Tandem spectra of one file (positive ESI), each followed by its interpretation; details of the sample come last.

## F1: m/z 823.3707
250.1260 , 73 C14H20NOS+
251.1287 , 17
252.1228 , 2
268.1363 , 3
279.1537 , 2
307.1476 , 100
308.1509 , 16
309.1452 , 5
394.1790 , 19
395.1830 , 3
412.1891 , 32
413.1938 , 10
-> Tentatively Lipothiazole D, CC(C)CCCCCc1nc(C=CC(=O)NCC(=O)NC(CO)C(=O)O)cs1 or a related isomer (C19H29N3O5S, [2M+H]+). Another ion of the same compound would help confirm this. (p = 0.55). Eluted at 9.9 min.

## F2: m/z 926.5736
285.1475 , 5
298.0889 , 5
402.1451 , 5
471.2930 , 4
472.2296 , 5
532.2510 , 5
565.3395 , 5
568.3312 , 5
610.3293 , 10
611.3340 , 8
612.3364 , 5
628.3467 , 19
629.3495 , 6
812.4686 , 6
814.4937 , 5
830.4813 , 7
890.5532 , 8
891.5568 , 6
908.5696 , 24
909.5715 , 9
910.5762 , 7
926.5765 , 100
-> Precursor loses H2O to 908.5696, 2 H2O to 890.5532. Eluted at 16.0 min.

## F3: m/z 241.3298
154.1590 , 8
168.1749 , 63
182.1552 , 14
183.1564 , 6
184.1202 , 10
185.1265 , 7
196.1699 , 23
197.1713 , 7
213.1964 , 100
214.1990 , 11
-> Unassigned. Eluted at 6.8 min.

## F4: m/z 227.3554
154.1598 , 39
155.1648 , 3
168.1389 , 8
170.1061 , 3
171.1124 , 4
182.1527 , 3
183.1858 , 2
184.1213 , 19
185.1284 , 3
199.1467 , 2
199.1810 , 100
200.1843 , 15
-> No annotation. Eluted at 5.7 min.

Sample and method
Source: Sorangium cellulosum
MS platform: maXis 4G
Sample metadata: medium: P medium; extract: culture extract; strain: So ceGT47; method: SPL-MS2
Data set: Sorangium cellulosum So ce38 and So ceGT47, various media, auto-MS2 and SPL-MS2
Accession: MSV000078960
